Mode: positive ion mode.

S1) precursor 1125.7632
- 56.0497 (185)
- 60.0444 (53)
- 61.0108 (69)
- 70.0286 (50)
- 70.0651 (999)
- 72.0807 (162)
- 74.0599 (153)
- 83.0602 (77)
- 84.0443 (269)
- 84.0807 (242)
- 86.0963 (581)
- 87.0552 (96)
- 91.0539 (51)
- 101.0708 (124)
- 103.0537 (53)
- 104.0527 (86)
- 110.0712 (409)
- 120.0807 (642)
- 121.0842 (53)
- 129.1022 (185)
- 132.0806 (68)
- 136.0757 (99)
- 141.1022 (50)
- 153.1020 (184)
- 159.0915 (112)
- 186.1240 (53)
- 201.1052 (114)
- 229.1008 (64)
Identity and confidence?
Small ions: 159.0915 C10H11N2+, 153.1020 C8H13N2O+, 141.1022 C7H13N2O+, 136.0757 C8H10NO+, 132.0806 C9H10N+, 129.1022 C6H13N2O+, 120.0807 C8H10N+, 110.0712 C5H8N3+, 103.0537 C8H7+, 101.0708 C4H9N2O+, 91.0539 C7H7+, 87.0552 C3H7N2O+, 86.0963 C5H12N+, 84.0807 C5H10N+, 84.0443 C4H6NO+, 83.0602 C4H7N2+, 74.0599 C3H8NO+, 72.0807 C4H10N+, 70.0651 C4H8N+, 70.0286 C3H4NO+, 60.0444 C2H6NO+, 56.0497 C3H6N+. Elutes at 5.0 min.

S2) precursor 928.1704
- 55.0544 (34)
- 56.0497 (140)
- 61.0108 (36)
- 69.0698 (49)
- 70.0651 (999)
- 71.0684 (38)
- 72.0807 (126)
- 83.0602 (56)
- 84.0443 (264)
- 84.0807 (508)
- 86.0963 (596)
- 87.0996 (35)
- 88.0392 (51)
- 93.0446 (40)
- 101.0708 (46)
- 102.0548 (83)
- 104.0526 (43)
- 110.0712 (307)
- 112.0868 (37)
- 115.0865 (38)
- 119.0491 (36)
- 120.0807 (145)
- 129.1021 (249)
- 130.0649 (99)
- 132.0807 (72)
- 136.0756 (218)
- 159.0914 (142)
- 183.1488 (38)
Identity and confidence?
Small ions: 159.0914 C10H11N2+, 136.0756 C8H10NO+, 132.0807 C9H10N+, 130.0649 C9H8N+, 129.1021 C6H13N2O+, 120.0807 C8H10N+, 110.0712 C5H8N3+, 102.0548 C4H8NO2+, 88.0392 C3H6NO2+, 86.0963 C5H12N+, 84.0807 C5H10N+, 84.0443 C4H6NO+, 83.0602 C4H7N2+, 72.0807 C4H10N+, 70.0651 C4H8N+, 56.0497 C3H6N+. Elutes at 5.0 min.

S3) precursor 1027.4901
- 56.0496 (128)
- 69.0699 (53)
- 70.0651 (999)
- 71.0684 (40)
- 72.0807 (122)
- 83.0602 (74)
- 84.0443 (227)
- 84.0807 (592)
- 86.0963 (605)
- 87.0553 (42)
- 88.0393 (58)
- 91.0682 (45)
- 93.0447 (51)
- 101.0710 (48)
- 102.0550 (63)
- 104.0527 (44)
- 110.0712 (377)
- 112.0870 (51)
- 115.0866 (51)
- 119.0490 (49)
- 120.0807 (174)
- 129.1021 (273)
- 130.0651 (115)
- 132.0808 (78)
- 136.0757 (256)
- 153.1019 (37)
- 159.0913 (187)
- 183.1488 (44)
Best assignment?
Small ions: 159.0913 C10H11N2+, 136.0757 C8H10NO+, 132.0808 C9H10N+, 130.0651 C9H8N+, 129.1021 C6H13N2O+, 120.0807 C8H10N+, 115.0866 C5H11N2O+, 112.0870 C5H10N3+, 110.0712 C5H8N3+, 102.0550 C4H8NO2+, 93.0447 C5H5N2+, 88.0393 C3H6NO2+, 86.0963 C5H12N+, 84.0807 C5H10N+, 84.0443 C4H6NO+, 83.0602 C4H7N2+, 72.0807 C4H10N+, 70.0651 C4H8N+, 69.0699 C5H9+, 56.0496 C3H6N+. Elutes at 5.0 min.

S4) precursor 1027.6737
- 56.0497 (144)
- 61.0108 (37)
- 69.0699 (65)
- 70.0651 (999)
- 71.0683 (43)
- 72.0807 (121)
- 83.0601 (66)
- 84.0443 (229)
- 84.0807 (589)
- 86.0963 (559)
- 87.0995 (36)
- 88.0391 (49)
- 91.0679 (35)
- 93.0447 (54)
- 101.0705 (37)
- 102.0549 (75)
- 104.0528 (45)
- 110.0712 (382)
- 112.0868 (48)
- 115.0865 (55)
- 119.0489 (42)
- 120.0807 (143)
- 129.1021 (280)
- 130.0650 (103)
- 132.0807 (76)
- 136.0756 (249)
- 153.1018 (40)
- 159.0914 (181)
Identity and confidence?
Small ions: 159.0914 C10H11N2+, 136.0756 C8H10NO+, 132.0807 C9H10N+, 130.0650 C9H8N+, 129.1021 C6H13N2O+, 120.0807 C8H10N+, 115.0865 C5H11N2O+, 110.0712 C5H8N3+, 102.0549 C4H8NO2+, 93.0447 C5H5N2+, 86.0963 C5H12N+, 84.0807 C5H10N+, 84.0443 C4H6NO+, 83.0601 C4H7N2+, 72.0807 C4H10N+, 70.0651 C4H8N+, 69.0699 C5H9+, 56.0497 C3H6N+. Elutes at 5.0 min.

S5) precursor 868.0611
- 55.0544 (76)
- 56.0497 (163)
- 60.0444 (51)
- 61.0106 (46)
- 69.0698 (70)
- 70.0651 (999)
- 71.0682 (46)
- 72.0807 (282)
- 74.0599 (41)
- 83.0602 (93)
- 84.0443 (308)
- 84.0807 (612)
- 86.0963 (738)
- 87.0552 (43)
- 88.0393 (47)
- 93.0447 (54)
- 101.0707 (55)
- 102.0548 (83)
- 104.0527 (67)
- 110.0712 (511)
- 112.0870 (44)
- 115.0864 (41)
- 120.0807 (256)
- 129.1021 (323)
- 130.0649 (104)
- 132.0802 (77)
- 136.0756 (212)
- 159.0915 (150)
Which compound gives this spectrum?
Small ions: 159.0915 C10H11N2+, 136.0756 C8H10NO+, 132.0802 C9H10N+, 130.0649 C9H8N+, 129.1021 C6H13N2O+, 120.0807 C8H10N+, 110.0712 C5H8N3+, 102.0548 C4H8NO2+, 101.0707 C4H9N2O+, 93.0447 C5H5N2+, 86.0963 C5H12N+, 84.0807 C5H10N+, 84.0443 C4H6NO+, 83.0602 C4H7N2+, 72.0807 C4H10N+, 70.0651 C4H8N+, 69.0698 C5H9+, 60.0444 C2H6NO+, 56.0497 C3H6N+, 55.0544 C4H7+. Elutes at 5.1 min.

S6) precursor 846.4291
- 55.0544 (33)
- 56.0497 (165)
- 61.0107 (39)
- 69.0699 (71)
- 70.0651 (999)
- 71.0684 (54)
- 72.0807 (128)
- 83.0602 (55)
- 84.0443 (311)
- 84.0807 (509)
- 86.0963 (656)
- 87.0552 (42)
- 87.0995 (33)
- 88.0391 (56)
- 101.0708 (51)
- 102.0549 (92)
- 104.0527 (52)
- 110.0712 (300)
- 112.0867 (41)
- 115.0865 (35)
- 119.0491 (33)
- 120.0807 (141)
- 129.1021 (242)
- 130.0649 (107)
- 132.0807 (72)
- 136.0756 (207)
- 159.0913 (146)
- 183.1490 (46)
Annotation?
Small ions: 159.0913 C10H11N2+, 136.0756 C8H10NO+, 132.0807 C9H10N+, 130.0649 C9H8N+, 129.1021 C6H13N2O+, 120.0807 C8H10N+, 110.0712 C5H8N3+, 102.0549 C4H8NO2+, 101.0708 C4H9N2O+, 88.0391 C3H6NO2+, 86.0963 C5H12N+, 84.0807 C5H10N+, 84.0443 C4H6NO+, 83.0602 C4H7N2+, 72.0807 C4H10N+, 70.0651 C4H8N+, 69.0699 C5H9+, 56.0497 C3H6N+. Elutes at 5.1 min.

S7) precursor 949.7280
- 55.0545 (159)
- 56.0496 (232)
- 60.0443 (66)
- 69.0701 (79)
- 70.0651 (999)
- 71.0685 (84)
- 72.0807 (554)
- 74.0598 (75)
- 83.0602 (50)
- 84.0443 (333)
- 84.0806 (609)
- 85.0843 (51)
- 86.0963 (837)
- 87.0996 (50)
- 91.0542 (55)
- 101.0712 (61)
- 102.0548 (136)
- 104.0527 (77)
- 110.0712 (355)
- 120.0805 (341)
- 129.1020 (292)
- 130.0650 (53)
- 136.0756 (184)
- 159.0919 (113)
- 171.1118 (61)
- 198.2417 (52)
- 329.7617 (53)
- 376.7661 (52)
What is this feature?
Small ions: 159.0919 C10H11N2+, 136.0756 C8H10NO+, 130.0650 C9H8N+, 129.1020 C6H13N2O+, 120.0805 C8H10N+, 110.0712 C5H8N3+, 102.0548 C4H8NO2+, 101.0712 C4H9N2O+, 91.0542 C7H7+, 86.0963 C5H12N+, 84.0806 C5H10N+, 84.0443 C4H6NO+, 83.0602 C4H7N2+, 74.0598 C3H8NO+, 72.0807 C4H10N+, 70.0651 C4H8N+, 69.0701 C5H9+, 60.0443 C2H6NO+, 56.0496 C3H6N+, 55.0545 C4H7+. Elutes at 5.1 min.

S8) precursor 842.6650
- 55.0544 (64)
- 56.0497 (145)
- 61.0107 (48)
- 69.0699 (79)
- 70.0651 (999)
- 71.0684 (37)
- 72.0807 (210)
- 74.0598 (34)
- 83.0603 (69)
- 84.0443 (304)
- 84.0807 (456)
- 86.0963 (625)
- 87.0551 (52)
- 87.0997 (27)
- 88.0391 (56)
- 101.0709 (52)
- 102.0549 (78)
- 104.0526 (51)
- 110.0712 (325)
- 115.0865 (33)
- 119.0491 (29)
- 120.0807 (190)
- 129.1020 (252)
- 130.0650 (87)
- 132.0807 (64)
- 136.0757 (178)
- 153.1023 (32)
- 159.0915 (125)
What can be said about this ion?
Small ions: 159.0915 C10H11N2+, 136.0757 C8H10NO+, 132.0807 C9H10N+, 130.0650 C9H8N+, 129.1020 C6H13N2O+, 120.0807 C8H10N+, 110.0712 C5H8N3+, 102.0549 C4H8NO2+, 101.0709 C4H9N2O+, 88.0391 C3H6NO2+, 87.0551 C3H7N2O+, 86.0963 C5H12N+, 84.0807 C5H10N+, 84.0443 C4H6NO+, 83.0603 C4H7N2+, 72.0807 C4H10N+, 70.0651 C4H8N+, 69.0699 C5H9+, 56.0497 C3H6N+, 55.0544 C4H7+. Elutes at 5.1 min.

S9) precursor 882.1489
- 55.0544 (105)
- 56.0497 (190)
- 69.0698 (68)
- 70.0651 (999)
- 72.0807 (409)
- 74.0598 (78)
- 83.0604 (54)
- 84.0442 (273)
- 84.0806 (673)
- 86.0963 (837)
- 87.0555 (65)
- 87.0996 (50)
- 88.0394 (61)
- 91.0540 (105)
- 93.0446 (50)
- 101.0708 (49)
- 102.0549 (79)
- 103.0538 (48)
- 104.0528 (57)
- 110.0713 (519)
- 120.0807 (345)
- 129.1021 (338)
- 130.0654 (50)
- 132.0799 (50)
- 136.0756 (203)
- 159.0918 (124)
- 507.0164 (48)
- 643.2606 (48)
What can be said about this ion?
Small ions: 159.0918 C10H11N2+, 136.0756 C8H10NO+, 129.1021 C6H13N2O+, 120.0807 C8H10N+, 110.0713 C5H8N3+, 102.0549 C4H8NO2+, 93.0446 C5H5N2+, 91.0540 C7H7+, 88.0394 C3H6NO2+, 87.0555 C3H7N2O+, 86.0963 C5H12N+, 84.0806 C5H10N+, 84.0442 C4H6NO+, 83.0604 C4H7N2+, 74.0598 C3H8NO+, 72.0807 C4H10N+, 70.0651 C4H8N+, 69.0698 C5H9+, 56.0497 C3H6N+, 55.0544 C4H7+. Elutes at 5.1 min.

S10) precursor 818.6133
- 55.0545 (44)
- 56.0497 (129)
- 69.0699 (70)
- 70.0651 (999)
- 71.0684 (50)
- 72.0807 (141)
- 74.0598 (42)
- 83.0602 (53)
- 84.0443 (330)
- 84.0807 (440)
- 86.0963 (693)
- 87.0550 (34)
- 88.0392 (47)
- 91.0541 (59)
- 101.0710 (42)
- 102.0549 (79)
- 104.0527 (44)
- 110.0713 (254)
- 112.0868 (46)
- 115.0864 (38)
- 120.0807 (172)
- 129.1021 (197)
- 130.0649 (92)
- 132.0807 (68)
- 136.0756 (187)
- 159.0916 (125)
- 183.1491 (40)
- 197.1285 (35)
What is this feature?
Small ions: 159.0916 C10H11N2+, 136.0756 C8H10NO+, 132.0807 C9H10N+, 130.0649 C9H8N+, 129.1021 C6H13N2O+, 120.0807 C8H10N+, 110.0713 C5H8N3+, 102.0549 C4H8NO2+, 91.0541 C7H7+, 86.0963 C5H12N+, 84.0807 C5H10N+, 84.0443 C4H6NO+, 83.0602 C4H7N2+, 72.0807 C4H10N+, 70.0651 C4H8N+, 69.0699 C5H9+, 56.0497 C3H6N+. Elutes at 5.1 min.

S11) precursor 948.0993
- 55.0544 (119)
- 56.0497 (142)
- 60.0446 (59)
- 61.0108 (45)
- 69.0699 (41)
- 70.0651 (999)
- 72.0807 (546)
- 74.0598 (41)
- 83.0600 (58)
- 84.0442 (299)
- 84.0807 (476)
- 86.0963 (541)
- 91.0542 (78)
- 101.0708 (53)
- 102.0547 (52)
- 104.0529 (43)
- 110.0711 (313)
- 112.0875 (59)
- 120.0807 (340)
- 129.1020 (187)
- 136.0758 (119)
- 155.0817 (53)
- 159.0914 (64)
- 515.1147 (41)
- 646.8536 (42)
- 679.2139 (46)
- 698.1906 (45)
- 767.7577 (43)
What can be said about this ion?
Small ions: 159.0914 C10H11N2+, 155.0817 C7H11N2O2+, 136.0758 C8H10NO+, 129.1020 C6H13N2O+, 120.0807 C8H10N+, 110.0711 C5H8N3+, 102.0547 C4H8NO2+, 101.0708 C4H9N2O+, 91.0542 C7H7+, 86.0963 C5H12N+, 84.0807 C5H10N+, 84.0442 C4H6NO+, 83.0600 C4H7N2+, 72.0807 C4H10N+, 70.0651 C4H8N+, 60.0446 C2H6NO+, 56.0497 C3H6N+, 55.0544 C4H7+. Elutes at 5.1 min.

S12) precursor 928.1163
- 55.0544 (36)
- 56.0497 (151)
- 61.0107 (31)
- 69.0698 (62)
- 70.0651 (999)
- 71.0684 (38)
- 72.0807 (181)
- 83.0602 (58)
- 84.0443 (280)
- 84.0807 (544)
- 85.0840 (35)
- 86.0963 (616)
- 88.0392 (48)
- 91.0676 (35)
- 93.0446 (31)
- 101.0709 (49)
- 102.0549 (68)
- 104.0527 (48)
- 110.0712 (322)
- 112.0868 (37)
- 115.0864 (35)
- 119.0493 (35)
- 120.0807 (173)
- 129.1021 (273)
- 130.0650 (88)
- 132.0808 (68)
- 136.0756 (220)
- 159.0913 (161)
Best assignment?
Small ions: 159.0913 C10H11N2+, 136.0756 C8H10NO+, 132.0808 C9H10N+, 130.0650 C9H8N+, 129.1021 C6H13N2O+, 120.0807 C8H10N+, 110.0712 C5H8N3+, 102.0549 C4H8NO2+, 86.0963 C5H12N+, 84.0807 C5H10N+, 84.0443 C4H6NO+, 83.0602 C4H7N2+, 72.0807 C4H10N+, 70.0651 C4H8N+, 69.0698 C5H9+, 56.0497 C3H6N+. Elutes at 5.1 min.

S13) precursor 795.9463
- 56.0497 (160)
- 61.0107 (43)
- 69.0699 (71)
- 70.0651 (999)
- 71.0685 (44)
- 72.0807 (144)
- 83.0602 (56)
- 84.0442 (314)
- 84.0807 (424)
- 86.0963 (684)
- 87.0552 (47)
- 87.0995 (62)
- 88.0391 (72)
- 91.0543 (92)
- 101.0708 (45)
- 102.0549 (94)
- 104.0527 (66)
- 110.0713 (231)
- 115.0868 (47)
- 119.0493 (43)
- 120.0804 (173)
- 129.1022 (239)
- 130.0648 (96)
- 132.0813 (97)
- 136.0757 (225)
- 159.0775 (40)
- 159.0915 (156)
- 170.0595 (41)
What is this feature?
Small ions: 159.0915 C10H11N2+, 136.0757 C8H10NO+, 130.0648 C9H8N+, 129.1022 C6H13N2O+, 120.0804 C8H10N+, 110.0713 C5H8N3+, 102.0549 C4H8NO2+, 91.0543 C7H7+, 88.0391 C3H6NO2+, 86.0963 C5H12N+, 84.0807 C5H10N+, 84.0442 C4H6NO+, 83.0602 C4H7N2+, 72.0807 C4H10N+, 70.0651 C4H8N+, 69.0699 C5H9+, 56.0497 C3H6N+. Elutes at 5.1 min.

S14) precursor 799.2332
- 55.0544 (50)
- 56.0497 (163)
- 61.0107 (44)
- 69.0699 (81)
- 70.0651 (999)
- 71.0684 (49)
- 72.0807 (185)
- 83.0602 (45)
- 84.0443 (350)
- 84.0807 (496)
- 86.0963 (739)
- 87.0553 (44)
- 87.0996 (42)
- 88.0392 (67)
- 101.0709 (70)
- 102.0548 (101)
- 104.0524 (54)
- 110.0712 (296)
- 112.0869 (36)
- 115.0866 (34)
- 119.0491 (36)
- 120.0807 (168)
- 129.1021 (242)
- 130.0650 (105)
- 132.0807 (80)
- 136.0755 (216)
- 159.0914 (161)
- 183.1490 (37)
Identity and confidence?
Small ions: 159.0914 C10H11N2+, 136.0755 C8H10NO+, 132.0807 C9H10N+, 130.0650 C9H8N+, 129.1021 C6H13N2O+, 120.0807 C8H10N+, 110.0712 C5H8N3+, 102.0548 C4H8NO2+, 101.0709 C4H9N2O+, 88.0392 C3H6NO2+, 86.0963 C5H12N+, 84.0807 C5H10N+, 84.0443 C4H6NO+, 72.0807 C4H10N+, 70.0651 C4H8N+, 69.0699 C5H9+, 56.0497 C3H6N+, 55.0544 C4H7+. Elutes at 5.1 min.

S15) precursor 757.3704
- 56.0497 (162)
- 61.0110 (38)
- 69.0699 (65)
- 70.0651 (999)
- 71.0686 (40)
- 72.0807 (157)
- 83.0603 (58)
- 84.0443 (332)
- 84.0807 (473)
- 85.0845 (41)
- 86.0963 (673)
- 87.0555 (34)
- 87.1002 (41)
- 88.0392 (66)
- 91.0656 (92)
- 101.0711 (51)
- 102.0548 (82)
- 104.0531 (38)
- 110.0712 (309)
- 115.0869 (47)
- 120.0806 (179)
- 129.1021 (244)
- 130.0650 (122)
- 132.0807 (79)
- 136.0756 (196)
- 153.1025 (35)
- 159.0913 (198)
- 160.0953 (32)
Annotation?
Ranked ion formulas (unconfirmed): C31H57N4O17+ (score 0.29, explains 96%). Small ions: 159.0913 C10H11N2+, 136.0756 C8H10NO+, 132.0807 C9H10N+, 130.0650 C9H8N+, 129.1021 C6H13N2O+, 120.0806 C8H10N+, 110.0712 C5H8N3+, 102.0548 C4H8NO2+, 101.0711 C4H9N2O+, 88.0392 C3H6NO2+, 86.0963 C5H12N+, 84.0807 C5H10N+, 84.0443 C4H6NO+, 83.0603 C4H7N2+, 72.0807 C4H10N+, 70.0651 C4H8N+, 69.0699 C5H9+, 56.0497 C3H6N+. Elutes at 5.1 min.

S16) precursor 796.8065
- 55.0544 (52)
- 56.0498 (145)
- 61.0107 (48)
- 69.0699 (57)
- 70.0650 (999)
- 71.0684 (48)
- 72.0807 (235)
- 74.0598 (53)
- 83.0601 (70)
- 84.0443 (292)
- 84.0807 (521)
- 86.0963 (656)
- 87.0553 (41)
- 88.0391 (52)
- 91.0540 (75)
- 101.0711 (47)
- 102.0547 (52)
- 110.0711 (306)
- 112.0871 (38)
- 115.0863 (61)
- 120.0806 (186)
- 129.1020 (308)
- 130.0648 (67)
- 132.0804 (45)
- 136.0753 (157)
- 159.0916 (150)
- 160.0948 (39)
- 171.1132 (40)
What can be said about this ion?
Small ions: 159.0916 C10H11N2+, 136.0753 C8H10NO+, 130.0648 C9H8N+, 129.1020 C6H13N2O+, 120.0806 C8H10N+, 115.0863 C5H11N2O+, 110.0711 C5H8N3+, 102.0547 C4H8NO2+, 91.0540 C7H7+, 88.0391 C3H6NO2+, 86.0963 C5H12N+, 84.0807 C5H10N+, 84.0443 C4H6NO+, 83.0601 C4H7N2+, 74.0598 C3H8NO+, 72.0807 C4H10N+, 70.0650 C4H8N+, 69.0699 C5H9+, 56.0498 C3H6N+, 55.0544 C4H7+. Elutes at 5.1 min.

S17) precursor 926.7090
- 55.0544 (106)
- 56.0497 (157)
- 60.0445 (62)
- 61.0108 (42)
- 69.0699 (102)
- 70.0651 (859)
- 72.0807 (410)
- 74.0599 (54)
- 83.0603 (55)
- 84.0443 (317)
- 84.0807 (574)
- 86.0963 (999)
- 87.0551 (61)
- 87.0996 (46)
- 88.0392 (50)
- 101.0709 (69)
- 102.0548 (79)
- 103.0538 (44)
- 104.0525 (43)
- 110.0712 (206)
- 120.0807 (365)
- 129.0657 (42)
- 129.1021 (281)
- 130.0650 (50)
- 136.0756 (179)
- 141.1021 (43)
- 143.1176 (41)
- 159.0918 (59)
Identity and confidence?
Small ions: 159.0918 C10H11N2+, 136.0756 C8H10NO+, 129.1021 C6H13N2O+, 120.0807 C8H10N+, 110.0712 C5H8N3+, 102.0548 C4H8NO2+, 101.0709 C4H9N2O+, 88.0392 C3H6NO2+, 87.0551 C3H7N2O+, 86.0963 C5H12N+, 84.0807 C5H10N+, 84.0443 C4H6NO+, 83.0603 C4H7N2+, 74.0599 C3H8NO+, 72.0807 C4H10N+, 70.0651 C4H8N+, 69.0699 C5H9+, 60.0445 C2H6NO+, 56.0497 C3H6N+, 55.0544 C4H7+. Elutes at 5.1 min.

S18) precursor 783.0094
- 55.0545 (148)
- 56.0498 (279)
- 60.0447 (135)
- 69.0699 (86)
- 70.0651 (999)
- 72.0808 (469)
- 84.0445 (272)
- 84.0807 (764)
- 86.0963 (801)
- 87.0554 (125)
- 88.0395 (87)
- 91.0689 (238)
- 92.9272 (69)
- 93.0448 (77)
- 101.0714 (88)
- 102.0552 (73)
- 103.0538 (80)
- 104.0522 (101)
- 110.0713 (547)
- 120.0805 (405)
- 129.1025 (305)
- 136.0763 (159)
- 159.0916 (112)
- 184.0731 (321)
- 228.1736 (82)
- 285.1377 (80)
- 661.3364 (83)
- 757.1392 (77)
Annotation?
Small ions: 159.0916 C10H11N2+, 129.1025 C6H13N2O+, 120.0805 C8H10N+, 110.0713 C5H8N3+, 103.0538 C8H7+, 102.0552 C4H8NO2+, 101.0714 C4H9N2O+, 93.0448 C5H5N2+, 88.0395 C3H6NO2+, 87.0554 C3H7N2O+, 86.0963 C5H12N+, 84.0807 C5H10N+, 84.0445 C4H6NO+, 72.0808 C4H10N+, 70.0651 C4H8N+, 69.0699 C5H9+, 60.0447 C2H6NO+, 56.0498 C3H6N+, 55.0545 C4H7+. Elutes at 5.1 min.

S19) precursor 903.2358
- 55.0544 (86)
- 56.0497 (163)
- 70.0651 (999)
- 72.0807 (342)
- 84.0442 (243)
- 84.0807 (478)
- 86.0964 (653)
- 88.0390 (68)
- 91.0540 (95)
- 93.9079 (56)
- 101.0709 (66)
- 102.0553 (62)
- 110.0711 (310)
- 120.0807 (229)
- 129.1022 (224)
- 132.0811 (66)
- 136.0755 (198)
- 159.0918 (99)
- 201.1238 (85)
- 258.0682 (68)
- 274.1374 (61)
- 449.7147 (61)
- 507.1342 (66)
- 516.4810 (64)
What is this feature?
Small ions: 159.0918 C10H11N2+, 136.0755 C8H10NO+, 132.0811 C9H10N+, 129.1022 C6H13N2O+, 120.0807 C8H10N+, 110.0711 C5H8N3+, 102.0553 C4H8NO2+, 101.0709 C4H9N2O+, 91.0540 C7H7+, 88.0390 C3H6NO2+, 86.0964 C5H12N+, 84.0807 C5H10N+, 84.0442 C4H6NO+, 72.0807 C4H10N+, 70.0651 C4H8N+, 56.0497 C3H6N+, 55.0544 C4H7+. Elutes at 5.1 min.

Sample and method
Organism: Mus musculus
MS platform: Q Exactive
Genotype: Baat knockout
Extract: 70% methanol
Material: feces
Dataset: BAAT knockout mouse metabolome
Accession: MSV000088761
